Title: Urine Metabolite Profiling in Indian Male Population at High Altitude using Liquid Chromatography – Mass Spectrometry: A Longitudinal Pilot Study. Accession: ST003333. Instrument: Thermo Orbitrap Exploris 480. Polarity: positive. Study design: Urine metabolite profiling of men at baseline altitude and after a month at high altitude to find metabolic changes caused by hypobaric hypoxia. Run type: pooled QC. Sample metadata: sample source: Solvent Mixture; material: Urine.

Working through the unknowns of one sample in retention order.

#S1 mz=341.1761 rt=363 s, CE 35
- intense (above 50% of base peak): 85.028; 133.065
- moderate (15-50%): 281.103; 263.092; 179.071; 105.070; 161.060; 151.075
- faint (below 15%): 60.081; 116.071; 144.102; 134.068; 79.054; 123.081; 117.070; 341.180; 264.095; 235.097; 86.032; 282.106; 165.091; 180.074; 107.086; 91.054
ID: Fragments with one fitting formula: 151.075 C9H11O2+, 144.102 C7H14NO2+, 123.081 C8H11O+, 117.070 C9H9+, 116.071 C5H10NO2+, 105.070 C8H9+, 85.028 C4H5O2+, 79.054 C6H7+, 60.081 C3H10N+. Commonly read as 85.028 (the acylcarnitine marker), though other structures fit. No confident formula. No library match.

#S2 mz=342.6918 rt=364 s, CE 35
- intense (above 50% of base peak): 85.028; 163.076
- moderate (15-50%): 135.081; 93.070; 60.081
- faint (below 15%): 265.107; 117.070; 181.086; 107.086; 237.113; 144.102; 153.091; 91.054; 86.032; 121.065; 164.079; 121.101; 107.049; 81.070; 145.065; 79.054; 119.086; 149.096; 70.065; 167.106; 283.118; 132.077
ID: Fragments with one fitting formula: 135.081 C9H11O+, 121.065 C8H9O+, 117.070 C9H9+, 107.086 C8H11+, 93.070 C7H9+, 91.054 C7H7+, 85.028 C4H5O2+, 60.081 C3H10N+. Commonly read as 85.028 (the acylcarnitine marker), though other structures fit. No confident formula. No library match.

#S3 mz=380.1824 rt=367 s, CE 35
- intense (above 50% of base peak): 187.108 [C8H15N2O3+]; 151.076 [C9H11O2+]; 141.091 [C8H13O2+]
- moderate (15-50%): 72.081 [C4H10N+]; 169.086 [C9H13O3+]; 166.086 [C9H12NO2+]; 120.081 [C8H10N+]
- faint (below 15%): 169.122 [C10H17O2+]; 152.079; 188.112; 95.086 [C7H11+]; 123.081 [C8H11O+]; 141.102 [C7H13N2O+]; 141.019 [C6H5O4+]; 123.117 [C9H15+]; 109.101 [C8H13+]; 205.126; 151.112 [C10H15O+]; 142.095; 215.103; 128.071; 170.081
ID: [M+H]+ of C18H25N3O6; a weak lead is Asp-Val-Phe, CC(C)C(NC(=O)C(N)CC(=O)O)C(=O)NC(Cc1ccccc1)C(=O)O or something close to it. Estimated probability 0.52. The spectrum may be mixed.
Chance of each structure for C18H25N3O6 [M+H]+: Asp-Val-Phe, CC(C)C(NC(=O)C(N)CC(=O)O)C(=O)NC(Cc1ccccc1)C(=O)O: 29% | not listed: 71%

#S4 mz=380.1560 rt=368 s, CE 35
- intense (above 50% of base peak): 187.108; 151.075 [C9H11O2+]; 141.091 [C8H13O2+]
- moderate (15-50%): 72.081; 169.122 [C10H17O2+]; 169.086 [C9H13O3+]; 120.081
- faint (below 15%): 109.101 [C8H13+]; 123.117 [C9H15+]; 152.079; 95.085 [C7H11+]; 166.086 [C9H12NO2+]; 141.018 [C6H5O4+]; 151.112 [C10H15O+]; 123.081 [C8H11O+]; 205.084; 188.111; 205.126; 81.070 [C6H9+]; 142.095; 85.028 [C4H5O2+]; 170.081 [C8H12NO3+]; 159.029; 169.096; 215.103
ID: Ion formula probably C15H26NO10+. Estimated probability 0.82. The spectrum may be mixed.

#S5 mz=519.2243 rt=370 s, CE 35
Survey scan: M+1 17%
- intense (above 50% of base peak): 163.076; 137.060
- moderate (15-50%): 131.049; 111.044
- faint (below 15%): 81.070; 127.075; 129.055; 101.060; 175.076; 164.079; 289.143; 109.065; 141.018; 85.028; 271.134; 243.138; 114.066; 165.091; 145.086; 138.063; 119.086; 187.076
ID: Fragments with one fitting formula: 141.018 C6H5O4+, 137.060 C8H9O2+, 129.055 C6H9O3+, 127.075 C7H11O2+, 111.044 C6H7O2+, 109.065 C7H9O+, 101.060 C5H9O2+, 85.028 C4H5O2+, 81.070 C6H9+. Ranked ion formulas (unconfirmed): C28H31N4O6+, score 0.41; C27H35O10+, score 0.17. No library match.

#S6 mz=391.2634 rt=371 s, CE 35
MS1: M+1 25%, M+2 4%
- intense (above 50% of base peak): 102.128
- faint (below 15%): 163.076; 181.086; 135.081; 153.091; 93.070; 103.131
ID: Ranked ion formulas (unconfirmed): C19H39N2O4S+, score 0.60. If right, neutral C19H38N2O4S, [M+H]+. Under C19H39N2O4S+: assigned ions: 181.086 C10H13O3+, 163.076 C10H11O2+, 153.091 C9H13O2+, 135.081 C9H11O+, 102.128 C6H16N+, 93.070 C7H9+. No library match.

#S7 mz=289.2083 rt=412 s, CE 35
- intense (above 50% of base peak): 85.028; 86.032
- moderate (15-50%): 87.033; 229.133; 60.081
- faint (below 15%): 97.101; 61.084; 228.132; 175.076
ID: Fragments with one fitting formula: 85.028 C4H5O2+, 60.081 C3H10N+. Commonly read as 85.028 (the acylcarnitine marker), though other structures fit. No confident formula. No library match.

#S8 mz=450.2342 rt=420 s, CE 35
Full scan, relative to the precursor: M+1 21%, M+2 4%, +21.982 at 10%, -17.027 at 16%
- intense (above 50% of base peak): 113.096 [C7H13O+]; 275.162; 161.133 [C12H17+]
- moderate (15-50%): 221.154 [C14H21O2+]; 85.101 [C6H13+]; 175.148 [C13H19+]; 95.086 [C7H11+]; 141.018 [C6H5O4+]; 203.143 [C14H19O+]; 107.049 [C7H7O+]; 91.054 [C7H7+]; 193.159 [C13H21O+]; 119.086 [C9H11+]; 105.070 [C8H9+]; 99.081 [C6H11O+]; 147.081 [C10H11O+]; 81.070 [C6H9+]; 239.165 [C14H23O3+]; 274.144
- faint (below 15%): 257.152; 123.081 [C8H11O+]; 109.065 [C7H9O+]; 165.091 [C10H13O2+]; 133.065 [C9H9O+]; 71.086 [C5H11+]; 109.101 [C8H13+]; 79.054 [C6H7+]; 185.133 [C14H17+]
ID: C20H36NO10+; most likely C20H32O10 as [M+NH4]+. No structure assigned. Estimated probability 0.90.

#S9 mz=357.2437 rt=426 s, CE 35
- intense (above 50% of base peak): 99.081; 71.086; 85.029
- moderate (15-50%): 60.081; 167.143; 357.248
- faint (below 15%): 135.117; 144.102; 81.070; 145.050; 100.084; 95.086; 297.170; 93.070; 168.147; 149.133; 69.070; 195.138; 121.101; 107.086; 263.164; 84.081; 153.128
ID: Fragments with one fitting formula: 167.143 C11H19O+, 145.050 C6H9O4+, 144.102 C7H14NO2+, 135.117 C10H15+, 99.081 C6H11O+, 95.086 C7H11+, 85.029 C4H5O2+, 81.070 C6H9+, 71.086 C5H11+, 60.081 C3H10N+. Commonly read as 85.029 (the acylcarnitine marker), though other structures fit. No confident formula. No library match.

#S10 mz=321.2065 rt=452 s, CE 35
- intense (above 50% of base peak): 130.050; 177.128 [C12H17O+]; 93.070 [C7H9+]; 147.076
- moderate (15-50%): 95.086 [C7H11+]; 149.133 [C11H17+]; 81.070 [C6H9+]; 135.117 [C10H15+]; 129.066; 69.070 [C5H9+]; 121.101 [C9H13+]; 109.101 [C8H13+]; 159.117 [C12H15+]; 133.101 [C10H13+]; 107.086 [C8H11+]; 137.097 [C9H13O+]; 62.060; 83.086 [C6H11+]; 105.070 [C8H9+]; 123.117 [C9H15+]; 135.081 [C9H11O+]
- faint (below 15%): 101.071; 84.045; 97.101 [C7H13+]; 165.091 [C10H13O2+]; 220.080; 131.086 [C10H11+]; 147.117 [C11H15+]
ID: Ion formula probably C19H29O4+. This ion alone may not settle the call. Estimated probability 0.82. The spectrum may be mixed.

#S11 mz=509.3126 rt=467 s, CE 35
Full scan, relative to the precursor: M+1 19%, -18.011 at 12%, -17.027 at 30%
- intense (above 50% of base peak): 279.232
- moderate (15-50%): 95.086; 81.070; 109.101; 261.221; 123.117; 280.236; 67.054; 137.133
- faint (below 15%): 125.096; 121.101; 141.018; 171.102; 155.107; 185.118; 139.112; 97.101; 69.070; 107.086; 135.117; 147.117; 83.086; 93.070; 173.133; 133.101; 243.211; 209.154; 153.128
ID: Fragments with one fitting formula: 173.133 C13H17+, 171.102 C9H15O3+, 155.107 C9H15O2+, 153.128 C10H17O+, 147.117 C11H15+, 141.018 C6H5O4+, 139.112 C9H15O+, 137.133 C10H17+, 135.117 C10H15+, 133.101 C10H13+, 125.096 C8H13O+, 123.117 C9H15+, 121.101 C9H13+, 109.101 C8H13+, 107.086 C8H11+, 97.101 C7H13+, 95.086 C7H11+, 93.070 C7H9+, 83.086 C6H11+, 81.070 C6H9+, 69.070 C5H9+, 67.054 C5H7+. Ranked ion formulas (unconfirmed): C28H45O8+, score 0.41; C29H41N4O4+, score 0.09. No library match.

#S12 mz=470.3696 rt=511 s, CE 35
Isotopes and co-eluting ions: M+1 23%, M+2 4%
- intense (above 50% of base peak): 89.060 [C4H9O2+]
- moderate (15-50%): 133.086 [C6H13O3+]; 71.086 [C5H11+]; 85.101 [C6H13+]; 57.070 [C4H9+]
- faint (below 15%): 177.113 [C8H17O4+]; 69.070 [C5H9+]; 163.112 [C11H15O+]; 73.065 [C4H9O+]; 114.066; 87.044 [C4H7O2+]; 130.086; 117.091; 127.148; 90.063
ID: [M+NH4]+ of C23H48O8; a weak lead is CCCCCCCCCOCCOCCOCCOCCOCCOCCOCCO or something close to it. Estimated probability 0.52.
Chance of each structure for C23H48O8 [M+NH4]+: CCCCCCCCCOCCOCCOCCOCCOCCOCCOCCO: 41% | CCC(C)CCCCCOCCOCCOCCOCCOCCOCCOCCO (in silico): 3% | CC(C)CCCCCCOCCOCCOCCOCCOCCOCCOCCO (in silico): 3% | not listed: 53%

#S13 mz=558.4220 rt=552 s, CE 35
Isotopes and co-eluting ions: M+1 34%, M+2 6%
- intense (above 50% of base peak): 89.060 [C4H9O2+]
- moderate (15-50%): 133.086 [C6H13O3+]; 71.086 [C5H11+]; 85.101 [C6H13+]
- faint (below 15%): 87.044 [C4H7O2+]; 117.091 [C6H13O2+]; 177.112 [C8H17O4+]; 130.086; 73.065 [C4H9O+]; 69.070 [C5H9+]; 90.063; 127.148; 134.089
ID: Tentatively CCCCCCCCCOCCOCCOCCOCCOCCOCCOCCOCCOCCO (C27H56O10, [M+NH4]+). Likely class: Organooxygen compounds. Estimated probability 0.56.
Chance of each structure for C27H56O10 [M+NH4]+: CCCCCCCCCOCCOCCOCCOCCOCCOCCOCCOCCOCCO: 56% | not listed: 44%

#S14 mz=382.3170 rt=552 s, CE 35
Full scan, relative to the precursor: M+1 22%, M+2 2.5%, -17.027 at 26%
- intense (above 50% of base peak): 89.060 [C4H9O2+]
- moderate (15-50%): 133.086 [C6H13O3+]; 71.086 [C5H11+]; 85.101 [C6H13+]; 57.070 [C4H9+]
- faint (below 15%): 239.149 [C10H23O6+]; 177.112 [C8H17O4+]; 69.070 [C5H9+]; 73.065 [C4H9O+]; 151.097; 72.089; 195.123; 90.063; 130.086
ID: [M+NH4]+ of C19H40O6; a weak lead is 3,6,9,12,15-Pentaoxatetracosan-1-ol, CCCCCCCCCOCCOCCOCCOCCOCCO or something close to it. Estimated probability 0.51.
Chance of each structure for C19H40O6 [M+NH4]+: 3,6,9,12,15-Pentaoxatetracosan-1-ol, CCCCCCCCCOCCOCCOCCOCCOCCO: 37% | CCC(C)CCCCCOCCOCCOCCOCCOCCO: 7% | CCCCCCC(C)COCCOCCOCCOCCOCCO: 7% | CCCC(C)CCCCOCCOCCOCCOCCOCCO: 5% | CCCCCC(C)CCOCCOCCOCCOCCOCCO: 5% | not listed: 39%

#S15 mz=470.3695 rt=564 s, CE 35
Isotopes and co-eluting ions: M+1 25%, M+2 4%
- intense (above 50% of base peak): 89.060 [C4H9O2+]
- moderate (15-50%): 133.086 [C6H13O3+]; 71.086 [C5H11+]; 85.101 [C6H13+]; 57.070 [C4H9+]
- faint (below 15%): 177.112 [C8H17O4+]; 87.044 [C4H7O2+]; 73.065 [C4H9O+]; 90.063; 69.070
ID: [M+NH4]+ of C23H48O8; a weak lead is CCCCCCCCCOCCOCCOCCOCCOCCOCCOCCO or something close to it. Likely class: Organooxygen compounds. Estimated probability 0.52.
Chance of each structure for C23H48O8 [M+NH4]+: CCCCCCCCCOCCOCCOCCOCCOCCOCCOCCO: 41% | CCC(C)CCCCCOCCOCCOCCOCCOCCOCCOCCO (in silico): 3% | CC(C)CCCCCCOCCOCCOCCOCCOCCOCCOCCO (in silico): 3% | not listed: 53%

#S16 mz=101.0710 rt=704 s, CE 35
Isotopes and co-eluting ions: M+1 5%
- intense (above 50% of base peak): 59.060 [C2H7N2+ (loss of C2H2O)]
- moderate (15-50%): 101.071 [precursor]
- faint (below 15%): 74.096; 60.044 [C2H6NO+ (loss of C2H3N)]; 58.065 [C3H8N+ (loss of HNCO)]
ID: C4H9N2O+; most likely C4H8N2O as [M+H]+. No structure assigned. Estimated probability 0.78.
Chance of each structure for C4H8N2O [M+H]+: N-(1-aminoethenyl)acetamide, C=C(N)NC(C)=O: 19% | N-(methyliminomethyl)acetamide, CN=CNC(C)=O: 7% | not listed: 74%

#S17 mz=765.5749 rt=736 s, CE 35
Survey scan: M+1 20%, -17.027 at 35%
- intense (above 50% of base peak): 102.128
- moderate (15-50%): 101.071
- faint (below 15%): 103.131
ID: Fragments with one fitting formula: 102.128 C6H16N+, 101.071 C4H9N2O+. No confident formula. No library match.

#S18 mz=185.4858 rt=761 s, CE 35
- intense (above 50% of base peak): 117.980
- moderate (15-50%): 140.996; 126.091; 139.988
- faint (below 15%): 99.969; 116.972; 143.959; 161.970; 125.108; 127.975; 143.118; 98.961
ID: No confident formula. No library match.

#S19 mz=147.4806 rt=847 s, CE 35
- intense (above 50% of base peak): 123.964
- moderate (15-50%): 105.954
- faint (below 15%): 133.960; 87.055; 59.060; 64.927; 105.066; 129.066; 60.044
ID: No confident formula. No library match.

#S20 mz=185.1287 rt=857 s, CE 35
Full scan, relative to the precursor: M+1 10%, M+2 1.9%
- intense (above 50% of base peak): 126.091 [C7H12NO+ (loss of C2H5NO)]
- moderate (15-50%): 125.107 [C7H13N2+ (loss of C2H4O2)]; 143.118 [C7H15N2O+ (loss of C2H2O)]; 185.129 [precursor]; 117.980
- faint (below 15%): 84.960; 100.076 [C5H10NO+ (loss of C4H7NO)]; 127.095; 126.055 [C6H8NO2+ (loss of C3H9N)]; 98.987; 144.992; 98.060; 99.969
ID: C9H17N2O2+; most likely C9H16N2O2 as [M+H]+. No structure assigned. Estimated probability 0.89.
Chance of each structure for C9H16N2O2 [M+H]+: N-[3-(2-oxopyrrolidin-1-yl)propyl]acetamide, CC(=O)NCCCN1CCCC1=O: 27% | not listed: 73%

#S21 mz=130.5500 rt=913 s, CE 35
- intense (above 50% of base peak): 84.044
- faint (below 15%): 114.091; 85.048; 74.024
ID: No confident formula. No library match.
